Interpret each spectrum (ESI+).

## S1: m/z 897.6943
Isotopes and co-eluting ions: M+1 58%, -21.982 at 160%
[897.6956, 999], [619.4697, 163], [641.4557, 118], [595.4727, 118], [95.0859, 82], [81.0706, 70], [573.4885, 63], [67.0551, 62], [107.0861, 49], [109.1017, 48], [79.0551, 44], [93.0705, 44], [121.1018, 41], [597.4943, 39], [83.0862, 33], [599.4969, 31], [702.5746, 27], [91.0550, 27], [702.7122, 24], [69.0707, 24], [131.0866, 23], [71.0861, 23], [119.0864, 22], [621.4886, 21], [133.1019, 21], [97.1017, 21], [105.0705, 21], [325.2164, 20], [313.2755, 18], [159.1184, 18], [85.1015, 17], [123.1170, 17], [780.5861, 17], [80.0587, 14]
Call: Ion formula C57H94NaO6+; adduct and structure open. Likely class: Glycerolipids. This ion alone may not settle the call. Retention 13.8 min.
Peak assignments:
- m/z 897.6956 precursor
- m/z 641.4557 C41H62NaO4+
- m/z 313.2755 C19H37O3+
- m/z 159.1184 C12H15+
- m/z 133.1019 C10H13+
- m/z 131.0866 C10H11+
- m/z 123.1170 C9H15+
- m/z 121.1018 C9H13+
- m/z 119.0864 C9H11+
- m/z 109.1017 C8H13+
- m/z 107.0861 C8H11+
- m/z 105.0705 C8H9+
- m/z 97.1017 C7H13+
- m/z 95.0859 C7H11+
- m/z 93.0705 C7H9+
- m/z 91.0550 C7H7+
- m/z 85.1015 C6H13+
- m/z 83.0862 C6H11+
- m/z 81.0706 C6H9+
- m/z 79.0551 C6H7+
- m/z 71.0861 C5H11+
- m/z 69.0707 C5H9+
- m/z 67.0551 C5H7+

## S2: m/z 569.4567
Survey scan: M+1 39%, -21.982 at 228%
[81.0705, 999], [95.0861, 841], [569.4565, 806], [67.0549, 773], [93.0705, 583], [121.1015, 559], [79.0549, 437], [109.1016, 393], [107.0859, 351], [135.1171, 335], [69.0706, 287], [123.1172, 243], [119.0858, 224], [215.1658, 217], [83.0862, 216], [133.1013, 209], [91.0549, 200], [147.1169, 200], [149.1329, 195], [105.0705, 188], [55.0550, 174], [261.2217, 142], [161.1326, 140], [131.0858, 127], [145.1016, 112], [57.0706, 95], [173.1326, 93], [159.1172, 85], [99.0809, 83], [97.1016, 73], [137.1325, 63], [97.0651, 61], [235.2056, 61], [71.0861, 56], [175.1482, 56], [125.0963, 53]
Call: Best ion formula, uncertain: C35H62NaO4+. This ion alone may not settle the call. Retention 13.8 min.
Peak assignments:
- m/z 569.4565 precursor
- m/z 261.2217 C18H29O+
- m/z 235.2056 C16H27O+
- m/z 215.1658 C12H23O3+
- m/z 175.1482 C13H19+
- m/z 173.1326 C13H17+
- m/z 161.1326 C12H17+
- m/z 159.1172 C12H15+
- m/z 149.1329 C11H17+
- m/z 147.1169 C11H15+
- m/z 145.1016 C11H13+
- m/z 137.1325 C10H17+
- m/z 135.1171 C10H15+
- m/z 133.1013 C10H13+
- m/z 131.0858 C10H11+
- m/z 125.0963 C8H13O+
- m/z 123.1172 C9H15+
- m/z 121.1015 C9H13+
- m/z 119.0858 C9H11+
- m/z 109.1016 C8H13+
- m/z 107.0859 C8H11+
- m/z 105.0705 C8H9+
- m/z 99.0809 C6H11O+
- m/z 97.1016 C7H13+
- m/z 97.0651 C6H9O+
- m/z 95.0861 C7H11+
- m/z 93.0705 C7H9+
- m/z 91.0549 C7H7+
- m/z 83.0862 C6H11+
- m/z 81.0705 C6H9+
- m/z 79.0549 C6H7+
- m/z 71.0861 C5H11+
- m/z 69.0706 C5H9+
- m/z 67.0549 C5H7+
- m/z 57.0706 C4H9+
- m/z 55.0550 C4H7+

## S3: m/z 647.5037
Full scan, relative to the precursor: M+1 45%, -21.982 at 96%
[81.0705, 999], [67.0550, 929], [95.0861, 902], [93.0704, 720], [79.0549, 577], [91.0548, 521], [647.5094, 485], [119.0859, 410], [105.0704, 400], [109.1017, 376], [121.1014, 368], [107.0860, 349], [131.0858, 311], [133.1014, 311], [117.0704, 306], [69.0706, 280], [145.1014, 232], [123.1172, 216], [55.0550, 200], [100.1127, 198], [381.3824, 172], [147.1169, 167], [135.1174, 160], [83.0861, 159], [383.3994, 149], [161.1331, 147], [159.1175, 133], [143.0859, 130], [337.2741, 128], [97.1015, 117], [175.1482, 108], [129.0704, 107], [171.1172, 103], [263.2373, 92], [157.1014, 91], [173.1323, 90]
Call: Likely formula C43H68O5 ([M+H-H2O]+, ion C43H67O4+). Retention 13.9 min.
Peak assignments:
- m/z 647.5094 precursor
- m/z 337.2741 C21H37O3+
- m/z 263.2373 C18H31O+
- m/z 175.1482 C13H19+
- m/z 173.1323 C13H17+
- m/z 171.1172 C13H15+
- m/z 161.1331 C12H17+
- m/z 159.1175 C12H15+
- m/z 157.1014 C12H13+
- m/z 147.1169 C11H15+
- m/z 145.1014 C11H13+
- m/z 143.0859 C11H11+
- m/z 135.1174 C10H15+
- m/z 133.1014 C10H13+
- m/z 131.0858 C10H11+
- m/z 129.0704 C10H9+
- m/z 123.1172 C9H15+
- m/z 121.1014 C9H13+
- m/z 119.0859 C9H11+
- m/z 117.0704 C9H9+
- m/z 109.1017 C8H13+
- m/z 107.0860 C8H11+
- m/z 105.0704 C8H9+
- m/z 97.1015 C7H13+
- m/z 95.0861 C7H11+
- m/z 93.0704 C7H9+
- m/z 91.0548 C7H7+
- m/z 83.0861 C6H11+
- m/z 81.0705 C6H9+
- m/z 79.0549 C6H7+
- m/z 69.0706 C5H9+
- m/z 67.0550 C5H7+
- m/z 55.0550 C4H7+

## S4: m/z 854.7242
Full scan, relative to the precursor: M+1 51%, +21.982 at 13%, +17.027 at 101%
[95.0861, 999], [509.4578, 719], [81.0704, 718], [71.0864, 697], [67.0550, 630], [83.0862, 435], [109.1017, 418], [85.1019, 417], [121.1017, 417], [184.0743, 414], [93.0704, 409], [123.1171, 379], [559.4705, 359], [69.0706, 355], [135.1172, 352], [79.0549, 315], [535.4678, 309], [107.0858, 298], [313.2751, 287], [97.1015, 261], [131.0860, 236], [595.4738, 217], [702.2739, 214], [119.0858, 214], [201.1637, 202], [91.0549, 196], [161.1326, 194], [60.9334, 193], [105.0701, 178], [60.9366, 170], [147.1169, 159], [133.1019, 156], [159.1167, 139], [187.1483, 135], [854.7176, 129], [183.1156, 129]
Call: Low-mass fragments fit 161.1326 C12H17+, 147.1169 C11H15+, 135.1172 C10H15+, 133.1019 C10H13+, 131.0860 C10H11+, 123.1171 C9H15+, 121.1017 C9H13+, 119.0858 C9H11+, 109.1017 C8H13+, 107.0858 C8H11+, 105.0701 C8H9+, 97.1015 C7H13+, 95.0861 C7H11+, 93.0704 C7H9+, 91.0549 C7H7+, 85.1019 C6H13+, 83.0862 C6H11+, 81.0704 C6H9+, 79.0549 C6H7+, 69.0706 C5H9+, 67.0550 C5H7+. No confident formula. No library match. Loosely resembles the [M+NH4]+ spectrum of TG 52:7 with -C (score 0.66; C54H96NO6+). Retention 14.0 min.

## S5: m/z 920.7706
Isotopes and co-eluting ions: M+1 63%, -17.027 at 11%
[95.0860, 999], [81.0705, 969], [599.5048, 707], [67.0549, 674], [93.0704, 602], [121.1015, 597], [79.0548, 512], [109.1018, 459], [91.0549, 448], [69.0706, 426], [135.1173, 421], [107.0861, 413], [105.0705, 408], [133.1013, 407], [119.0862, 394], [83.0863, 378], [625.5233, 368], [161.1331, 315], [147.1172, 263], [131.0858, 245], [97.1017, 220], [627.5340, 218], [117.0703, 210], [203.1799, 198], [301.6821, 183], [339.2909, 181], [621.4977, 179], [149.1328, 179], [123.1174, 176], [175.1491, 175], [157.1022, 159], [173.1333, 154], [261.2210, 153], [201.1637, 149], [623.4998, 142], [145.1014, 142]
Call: Best ion formula, uncertain: C59H102NO6+. Retention 14.1 min.
Peak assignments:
- m/z 625.5233 C41H69O4+
- m/z 621.4977 C37H67NO6+•
- m/z 599.5048 C39H67O4+
- m/z 339.2909 C21H39O3+
- m/z 203.1799 C15H23+
- m/z 201.1637 C15H21+
- m/z 175.1491 C13H19+
- m/z 173.1333 C13H17+
- m/z 161.1331 C12H17+
- m/z 157.1022 C12H13+
- m/z 149.1328 C11H17+
- m/z 147.1172 C11H15+
- m/z 145.1014 C11H13+
- m/z 135.1173 C10H15+
- m/z 133.1013 C10H13+
- m/z 131.0858 C10H11+
- m/z 123.1174 C9H15+
- m/z 121.1015 C9H13+
- m/z 119.0862 C9H11+
- m/z 117.0703 C9H9+
- m/z 109.1018 C8H13+
- m/z 107.0861 C8H11+
- m/z 105.0705 C8H9+
- m/z 97.1017 C7H13+
- m/z 95.0860 C7H11+
- m/z 93.0704 C7H9+
- m/z 91.0549 C7H7+
- m/z 83.0863 C6H11+
- m/z 81.0705 C6H9+
- m/z 79.0548 C6H7+
- m/z 69.0706 C5H9+
- m/z 67.0549 C5H7+

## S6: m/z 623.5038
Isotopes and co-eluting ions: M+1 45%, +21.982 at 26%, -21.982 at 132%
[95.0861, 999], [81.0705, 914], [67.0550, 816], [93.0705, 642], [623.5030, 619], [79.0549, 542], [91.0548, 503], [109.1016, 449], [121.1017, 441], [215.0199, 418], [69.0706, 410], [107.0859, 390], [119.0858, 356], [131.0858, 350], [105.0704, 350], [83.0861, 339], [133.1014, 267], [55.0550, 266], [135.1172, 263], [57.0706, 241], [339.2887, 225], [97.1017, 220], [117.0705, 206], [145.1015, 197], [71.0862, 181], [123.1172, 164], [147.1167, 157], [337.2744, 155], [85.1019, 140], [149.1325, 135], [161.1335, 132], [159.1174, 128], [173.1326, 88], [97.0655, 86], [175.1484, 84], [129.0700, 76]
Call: Best ion formula, uncertain: C41H67O4+. Retention 14.1 min.
Peak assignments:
- m/z 623.5030 precursor
- m/z 337.2744 C21H37O3+
- m/z 175.1484 C13H19+
- m/z 173.1326 C13H17+
- m/z 161.1335 C12H17+
- m/z 159.1174 C12H15+
- m/z 149.1325 C11H17+
- m/z 147.1167 C11H15+
- m/z 145.1015 C11H13+
- m/z 135.1172 C10H15+
- m/z 133.1014 C10H13+
- m/z 131.0858 C10H11+
- m/z 129.0700 C10H9+
- m/z 123.1172 C9H15+
- m/z 121.1017 C9H13+
- m/z 119.0858 C9H11+
- m/z 117.0705 C9H9+
- m/z 109.1016 C8H13+
- m/z 107.0859 C8H11+
- m/z 105.0704 C8H9+
- m/z 97.1017 C7H13+
- m/z 97.0655 C6H9O+
- m/z 95.0861 C7H11+
- m/z 93.0705 C7H9+
- m/z 91.0548 C7H7+
- m/z 85.1019 C6H13+
- m/z 83.0861 C6H11+
- m/z 81.0705 C6H9+
- m/z 79.0549 C6H7+
- m/z 71.0862 C5H11+
- m/z 69.0706 C5H9+
- m/z 67.0550 C5H7+
- m/z 57.0706 C4H9+
- m/z 55.0550 C4H7+

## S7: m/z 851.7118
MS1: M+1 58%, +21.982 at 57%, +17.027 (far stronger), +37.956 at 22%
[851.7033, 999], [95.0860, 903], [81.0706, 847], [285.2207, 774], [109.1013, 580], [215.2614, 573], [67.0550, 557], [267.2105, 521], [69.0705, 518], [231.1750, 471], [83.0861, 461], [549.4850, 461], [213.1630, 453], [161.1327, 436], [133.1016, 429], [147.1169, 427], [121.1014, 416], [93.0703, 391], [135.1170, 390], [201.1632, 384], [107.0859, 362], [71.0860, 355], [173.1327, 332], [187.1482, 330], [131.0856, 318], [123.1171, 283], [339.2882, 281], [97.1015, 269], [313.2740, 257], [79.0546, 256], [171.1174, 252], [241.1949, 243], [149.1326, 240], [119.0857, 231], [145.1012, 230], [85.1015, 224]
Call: Low-mass fragments fit 173.1327 C13H17+, 171.1174 C13H15+, 161.1327 C12H17+, 149.1326 C11H17+, 135.1170 C10H15+, 133.1016 C10H13+, 131.0856 C10H11+, 123.1171 C9H15+, 121.1014 C9H13+, 119.0857 C9H11+, 109.1013 C8H13+, 107.0859 C8H11+, 97.1015 C7H13+, 95.0860 C7H11+, 93.0703 C7H9+, 85.1015 C6H13+, 83.0861 C6H11+, 81.0706 C6H9+, 79.0546 C6H7+, 71.0860 C5H11+, 69.0705 C5H9+, 67.0550 C5H7+. No confident formula. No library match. Retention 14.1 min.

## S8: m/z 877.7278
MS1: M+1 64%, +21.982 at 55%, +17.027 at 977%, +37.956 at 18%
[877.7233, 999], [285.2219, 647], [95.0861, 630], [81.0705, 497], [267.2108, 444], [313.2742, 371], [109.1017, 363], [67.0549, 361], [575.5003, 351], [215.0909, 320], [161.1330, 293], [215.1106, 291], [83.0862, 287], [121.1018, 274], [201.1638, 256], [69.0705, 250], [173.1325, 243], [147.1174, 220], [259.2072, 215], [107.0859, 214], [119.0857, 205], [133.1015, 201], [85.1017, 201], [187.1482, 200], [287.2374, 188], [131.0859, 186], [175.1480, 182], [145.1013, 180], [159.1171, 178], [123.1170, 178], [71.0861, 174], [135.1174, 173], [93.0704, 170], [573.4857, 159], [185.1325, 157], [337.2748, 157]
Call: Low-mass fragments fit 161.1330 C12H17+, 159.1171 C12H15+, 147.1174 C11H15+, 145.1013 C11H13+, 135.1174 C10H15+, 133.1015 C10H13+, 131.0859 C10H11+, 123.1170 C9H15+, 121.1018 C9H13+, 119.0857 C9H11+, 109.1017 C8H13+, 107.0859 C8H11+, 95.0861 C7H11+, 93.0704 C7H9+, 85.1017 C6H13+, 83.0862 C6H11+, 81.0705 C6H9+, 71.0861 C5H11+, 69.0705 C5H9+, 67.0549 C5H7+. No confident formula. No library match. Retention 14.2 min.

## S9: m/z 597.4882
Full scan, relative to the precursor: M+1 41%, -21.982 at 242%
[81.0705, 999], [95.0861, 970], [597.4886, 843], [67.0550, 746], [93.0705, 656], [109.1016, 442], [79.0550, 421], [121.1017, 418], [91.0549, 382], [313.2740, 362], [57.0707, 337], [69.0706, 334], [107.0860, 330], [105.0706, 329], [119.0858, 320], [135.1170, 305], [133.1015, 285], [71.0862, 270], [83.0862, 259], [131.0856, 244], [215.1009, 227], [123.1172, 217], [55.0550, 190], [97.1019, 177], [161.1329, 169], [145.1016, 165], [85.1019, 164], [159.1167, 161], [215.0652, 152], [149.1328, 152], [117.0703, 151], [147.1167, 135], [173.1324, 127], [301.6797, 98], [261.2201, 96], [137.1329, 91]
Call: Best ion formula, uncertain: C39H65O4+. Retention 14.2 min.
Peak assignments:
- m/z 597.4886 precursor
- m/z 313.2740 C19H37O3+
- m/z 173.1324 C13H17+
- m/z 161.1329 C12H17+
- m/z 159.1167 C12H15+
- m/z 149.1328 C11H17+
- m/z 147.1167 C11H15+
- m/z 145.1016 C11H13+
- m/z 137.1329 C10H17+
- m/z 135.1170 C10H15+
- m/z 133.1015 C10H13+
- m/z 131.0856 C10H11+
- m/z 123.1172 C9H15+
- m/z 121.1017 C9H13+
- m/z 119.0858 C9H11+
- m/z 117.0703 C9H9+
- m/z 109.1016 C8H13+
- m/z 107.0860 C8H11+
- m/z 105.0706 C8H9+
- m/z 97.1019 C7H13+
- m/z 95.0861 C7H11+
- m/z 93.0705 C7H9+
- m/z 91.0549 C7H7+
- m/z 85.1019 C6H13+
- m/z 83.0862 C6H11+
- m/z 81.0705 C6H9+
- m/z 79.0550 C6H7+
- m/z 71.0862 C5H11+
- m/z 69.0706 C5H9+
- m/z 67.0550 C5H7+
- m/z 57.0707 C4H9+
- m/z 55.0550 C4H7+

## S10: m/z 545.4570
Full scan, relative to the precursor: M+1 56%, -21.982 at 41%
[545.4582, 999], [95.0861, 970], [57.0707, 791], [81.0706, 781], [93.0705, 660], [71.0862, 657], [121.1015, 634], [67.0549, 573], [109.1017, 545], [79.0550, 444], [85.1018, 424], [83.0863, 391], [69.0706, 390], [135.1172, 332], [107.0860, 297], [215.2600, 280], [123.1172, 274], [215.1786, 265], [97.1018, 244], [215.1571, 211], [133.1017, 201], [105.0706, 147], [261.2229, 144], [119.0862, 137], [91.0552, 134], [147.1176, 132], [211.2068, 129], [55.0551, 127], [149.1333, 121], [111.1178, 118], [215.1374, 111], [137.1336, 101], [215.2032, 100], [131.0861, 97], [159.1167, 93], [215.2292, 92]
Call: Best ion formula, uncertain: C35H61O4+. Retention 14.3 min.
Peak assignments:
- m/z 545.4582 precursor
- m/z 261.2229 C18H29O+
- m/z 211.2068 C14H27O+
- m/z 159.1167 C12H15+
- m/z 149.1333 C11H17+
- m/z 147.1176 C11H15+
- m/z 137.1336 C10H17+
- m/z 135.1172 C10H15+
- m/z 133.1017 C10H13+
- m/z 131.0861 C10H11+
- m/z 123.1172 C9H15+
- m/z 121.1015 C9H13+
- m/z 119.0862 C9H11+
- m/z 111.1178 C8H15+
- m/z 109.1017 C8H13+
- m/z 107.0860 C8H11+
- m/z 105.0706 C8H9+
- m/z 97.1018 C7H13+
- m/z 95.0861 C7H11+
- m/z 93.0705 C7H9+
- m/z 91.0552 C7H7+
- m/z 85.1018 C6H13+
- m/z 83.0863 C6H11+
- m/z 81.0706 C6H9+
- m/z 79.0550 C6H7+
- m/z 71.0862 C5H11+
- m/z 69.0706 C5H9+
- m/z 67.0549 C5H7+
- m/z 57.0707 C4H9+
- m/z 55.0551 C4H7+

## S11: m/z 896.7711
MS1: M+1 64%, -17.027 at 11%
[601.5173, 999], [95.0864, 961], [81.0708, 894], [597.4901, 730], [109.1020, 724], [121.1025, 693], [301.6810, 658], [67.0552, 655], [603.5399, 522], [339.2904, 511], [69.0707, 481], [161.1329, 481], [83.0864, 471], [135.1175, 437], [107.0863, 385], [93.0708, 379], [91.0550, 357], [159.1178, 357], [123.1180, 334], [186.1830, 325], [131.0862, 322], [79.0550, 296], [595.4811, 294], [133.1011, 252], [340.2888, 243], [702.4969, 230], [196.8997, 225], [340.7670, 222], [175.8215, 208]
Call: Ion formula C57H102NO6+; adduct and structure open. Likely class: Glycerolipids. Retention 14.4 min.
Peak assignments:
- m/z 603.5399 C42H69NO+•
- m/z 597.4901 C39H65O4+
- m/z 595.4811 C35H65NO6+•
- m/z 339.2904 C21H39O3+
- m/z 161.1329 C12H17+
- m/z 159.1178 C12H15+
- m/z 135.1175 C10H15+
- m/z 133.1011 C10H13+
- m/z 131.0862 C10H11+
- m/z 123.1180 C9H15+
- m/z 121.1025 C9H13+
- m/z 109.1020 C8H13+
- m/z 107.0863 C8H11+
- m/z 95.0864 C7H11+
- m/z 93.0708 C7H9+
- m/z 91.0550 C7H7+
- m/z 83.0864 C6H11+
- m/z 81.0708 C6H9+
- m/z 79.0550 C6H7+
- m/z 69.0707 C5H9+
- m/z 67.0552 C5H7+

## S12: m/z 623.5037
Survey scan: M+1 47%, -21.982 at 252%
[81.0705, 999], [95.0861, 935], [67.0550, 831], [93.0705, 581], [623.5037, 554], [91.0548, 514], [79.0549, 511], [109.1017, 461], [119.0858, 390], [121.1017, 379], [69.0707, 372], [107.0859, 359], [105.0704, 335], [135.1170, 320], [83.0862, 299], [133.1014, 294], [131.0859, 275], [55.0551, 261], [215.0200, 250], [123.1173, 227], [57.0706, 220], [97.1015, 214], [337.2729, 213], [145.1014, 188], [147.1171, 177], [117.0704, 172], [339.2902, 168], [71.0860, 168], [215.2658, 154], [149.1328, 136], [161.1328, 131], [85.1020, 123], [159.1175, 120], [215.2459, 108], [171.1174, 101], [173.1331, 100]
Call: Best ion formula, uncertain: C41H67O4+. Retention 14.4 min.
Peak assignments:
- m/z 623.5037 precursor
- m/z 339.2902 C21H39O3+
- m/z 173.1331 C13H17+
- m/z 171.1174 C13H15+
- m/z 161.1328 C12H17+
- m/z 159.1175 C12H15+
- m/z 149.1328 C11H17+
- m/z 147.1171 C11H15+
- m/z 145.1014 C11H13+
- m/z 135.1170 C10H15+
- m/z 133.1014 C10H13+
- m/z 131.0859 C10H11+
- m/z 123.1173 C9H15+
- m/z 121.1017 C9H13+
- m/z 119.0858 C9H11+
- m/z 117.0704 C9H9+
- m/z 109.1017 C8H13+
- m/z 107.0859 C8H11+
- m/z 105.0704 C8H9+
- m/z 97.1015 C7H13+
- m/z 95.0861 C7H11+
- m/z 93.0705 C7H9+
- m/z 91.0548 C7H7+
- m/z 85.1020 C6H13+
- m/z 83.0862 C6H11+
- m/z 81.0705 C6H9+
- m/z 79.0549 C6H7+
- m/z 71.0860 C5H11+
- m/z 69.0707 C5H9+
- m/z 67.0550 C5H7+
- m/z 57.0706 C4H9+
- m/z 55.0551 C4H7+

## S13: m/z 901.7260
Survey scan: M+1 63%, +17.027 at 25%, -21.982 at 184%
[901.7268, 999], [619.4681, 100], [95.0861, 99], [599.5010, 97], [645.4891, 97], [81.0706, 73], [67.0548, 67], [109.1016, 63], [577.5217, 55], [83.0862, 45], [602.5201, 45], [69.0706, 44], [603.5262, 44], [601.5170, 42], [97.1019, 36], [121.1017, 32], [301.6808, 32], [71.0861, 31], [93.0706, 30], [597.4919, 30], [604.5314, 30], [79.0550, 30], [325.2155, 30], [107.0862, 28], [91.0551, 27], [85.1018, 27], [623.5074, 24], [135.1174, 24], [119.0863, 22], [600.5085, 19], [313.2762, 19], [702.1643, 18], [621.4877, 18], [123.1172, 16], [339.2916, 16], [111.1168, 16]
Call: Ion formula C57H98NaO6+; adduct and structure open. Retention 14.5 min.
Peak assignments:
- m/z 901.7268 precursor
- m/z 645.4891 C41H66NaO4+
- m/z 623.5074 C41H67O4+
- m/z 621.4877 C39H66NaO4+
- m/z 597.4919 C39H65O4+
- m/z 577.5217 C37H69O4+
- m/z 339.2916 C21H39O3+
- m/z 325.2155 C20H30NaO2+
- m/z 135.1174 C10H15+
- m/z 123.1172 C9H15+
- m/z 121.1017 C9H13+
- m/z 119.0863 C9H11+
- m/z 111.1168 C8H15+
- m/z 109.1016 C8H13+
- m/z 107.0862 C8H11+
- m/z 97.1019 C7H13+
- m/z 95.0861 C7H11+
- m/z 93.0706 C7H9+
- m/z 91.0551 C7H7+
- m/z 85.1018 C6H13+
- m/z 83.0862 C6H11+
- m/z 81.0706 C6H9+
- m/z 79.0550 C6H7+
- m/z 71.0861 C5H11+
- m/z 69.0706 C5H9+
- m/z 67.0548 C5H7+

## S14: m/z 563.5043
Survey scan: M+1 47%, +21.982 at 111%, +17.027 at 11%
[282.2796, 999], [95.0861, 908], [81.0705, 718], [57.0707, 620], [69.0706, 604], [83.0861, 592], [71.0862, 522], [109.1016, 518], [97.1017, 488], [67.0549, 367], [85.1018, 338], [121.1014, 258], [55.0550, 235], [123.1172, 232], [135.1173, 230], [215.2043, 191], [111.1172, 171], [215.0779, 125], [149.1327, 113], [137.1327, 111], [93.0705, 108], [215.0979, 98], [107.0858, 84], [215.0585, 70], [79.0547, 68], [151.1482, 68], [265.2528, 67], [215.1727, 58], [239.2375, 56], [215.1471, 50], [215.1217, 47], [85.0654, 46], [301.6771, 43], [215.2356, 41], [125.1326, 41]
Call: Ion formula C36H67O4+; adduct and structure open. Likely class: Glycerolipids. Retention 14.5 min.
Peak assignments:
- m/z 265.2528 C18H33O+
- m/z 239.2375 C16H31O+
- m/z 151.1482 C11H19+
- m/z 149.1327 C11H17+
- m/z 137.1327 C10H17+
- m/z 135.1173 C10H15+
- m/z 125.1326 C9H17+
- m/z 123.1172 C9H15+
- m/z 121.1014 C9H13+
- m/z 111.1172 C8H15+
- m/z 109.1016 C8H13+
- m/z 107.0858 C8H11+
- m/z 97.1017 C7H13+
- m/z 95.0861 C7H11+
- m/z 93.0705 C7H9+
- m/z 85.1018 C6H13+
- m/z 85.0654 C5H9O+
- m/z 83.0861 C6H11+
- m/z 81.0705 C6H9+
- m/z 79.0547 C6H7+
- m/z 71.0862 C5H11+
- m/z 69.0706 C5H9+
- m/z 67.0549 C5H7+
- m/z 57.0707 C4H9+
- m/z 55.0550 C4H7+

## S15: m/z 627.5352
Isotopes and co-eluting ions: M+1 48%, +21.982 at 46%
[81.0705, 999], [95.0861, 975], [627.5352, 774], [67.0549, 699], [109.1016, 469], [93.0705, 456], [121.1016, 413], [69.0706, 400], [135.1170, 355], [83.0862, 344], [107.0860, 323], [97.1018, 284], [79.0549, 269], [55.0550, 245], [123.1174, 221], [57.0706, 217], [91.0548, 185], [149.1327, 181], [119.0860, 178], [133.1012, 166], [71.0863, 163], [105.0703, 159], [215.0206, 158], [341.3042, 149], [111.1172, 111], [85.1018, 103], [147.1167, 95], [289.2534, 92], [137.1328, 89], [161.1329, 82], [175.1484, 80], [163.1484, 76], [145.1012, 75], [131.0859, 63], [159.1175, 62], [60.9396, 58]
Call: Likely formula C41H72O5 ([M+H-H2O]+, ion C41H71O4+). Likely class: Glycerolipids. Retention 14.5 min.
Peak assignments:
- m/z 627.5352 precursor
- m/z 289.2534 C20H33O+
- m/z 175.1484 C13H19+
- m/z 163.1484 C12H19+
- m/z 161.1329 C12H17+
- m/z 159.1175 C12H15+
- m/z 149.1327 C11H17+
- m/z 147.1167 C11H15+
- m/z 145.1012 C11H13+
- m/z 137.1328 C10H17+
- m/z 135.1170 C10H15+
- m/z 133.1012 C10H13+
- m/z 131.0859 C10H11+
- m/z 123.1174 C9H15+
- m/z 121.1016 C9H13+
- m/z 119.0860 C9H11+
- m/z 111.1172 C8H15+
- m/z 109.1016 C8H13+
- m/z 107.0860 C8H11+
- m/z 105.0703 C8H9+
- m/z 97.1018 C7H13+
- m/z 95.0861 C7H11+
- m/z 93.0705 C7H9+
- m/z 91.0548 C7H7+
- m/z 85.1018 C6H13+
- m/z 83.0862 C6H11+
- m/z 81.0705 C6H9+
- m/z 79.0549 C6H7+
- m/z 71.0863 C5H11+
- m/z 69.0706 C5H9+
- m/z 67.0549 C5H7+
- m/z 57.0706 C4H9+
- m/z 55.0550 C4H7+

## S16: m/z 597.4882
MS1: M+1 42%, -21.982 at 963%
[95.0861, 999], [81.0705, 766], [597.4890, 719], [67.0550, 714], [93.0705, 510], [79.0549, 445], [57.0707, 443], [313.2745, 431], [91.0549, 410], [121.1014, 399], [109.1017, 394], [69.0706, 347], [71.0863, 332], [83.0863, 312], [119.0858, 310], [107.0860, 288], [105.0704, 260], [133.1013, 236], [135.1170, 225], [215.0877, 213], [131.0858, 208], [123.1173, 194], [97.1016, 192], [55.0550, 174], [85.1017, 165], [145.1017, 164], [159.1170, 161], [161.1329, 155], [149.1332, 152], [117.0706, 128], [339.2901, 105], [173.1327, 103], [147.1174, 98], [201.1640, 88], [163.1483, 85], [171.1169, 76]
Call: Best ion formula, uncertain: C39H65O4+. Retention 14.6 min.
Peak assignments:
- m/z 597.4890 precursor
- m/z 339.2901 C21H39O3+
- m/z 313.2745 C19H37O3+
- m/z 201.1640 C15H21+
- m/z 173.1327 C13H17+
- m/z 171.1169 C13H15+
- m/z 163.1483 C12H19+
- m/z 161.1329 C12H17+
- m/z 159.1170 C12H15+
- m/z 149.1332 C11H17+
- m/z 147.1174 C11H15+
- m/z 145.1017 C11H13+
- m/z 135.1170 C10H15+
- m/z 133.1013 C10H13+
- m/z 131.0858 C10H11+
- m/z 123.1173 C9H15+
- m/z 121.1014 C9H13+
- m/z 119.0858 C9H11+
- m/z 117.0706 C9H9+
- m/z 109.1017 C8H13+
- m/z 107.0860 C8H11+
- m/z 105.0704 C8H9+
- m/z 97.1016 C7H13+
- m/z 95.0861 C7H11+
- m/z 93.0705 C7H9+
- m/z 91.0549 C7H7+
- m/z 85.1017 C6H13+
- m/z 83.0863 C6H11+
- m/z 81.0705 C6H9+
- m/z 79.0549 C6H7+
- m/z 71.0863 C5H11+
- m/z 69.0706 C5H9+
- m/z 67.0550 C5H7+
- m/z 57.0707 C4H9+
- m/z 55.0550 C4H7+

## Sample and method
Source: Danio rerio
MS platform: Thermo Q Exactive HF-X Orbitrap
Preparation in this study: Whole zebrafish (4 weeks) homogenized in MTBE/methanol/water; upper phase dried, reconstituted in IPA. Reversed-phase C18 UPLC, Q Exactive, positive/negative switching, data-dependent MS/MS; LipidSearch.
Genotype: tango2 mutant
Material: muscle
Time: 4 weeks
Method: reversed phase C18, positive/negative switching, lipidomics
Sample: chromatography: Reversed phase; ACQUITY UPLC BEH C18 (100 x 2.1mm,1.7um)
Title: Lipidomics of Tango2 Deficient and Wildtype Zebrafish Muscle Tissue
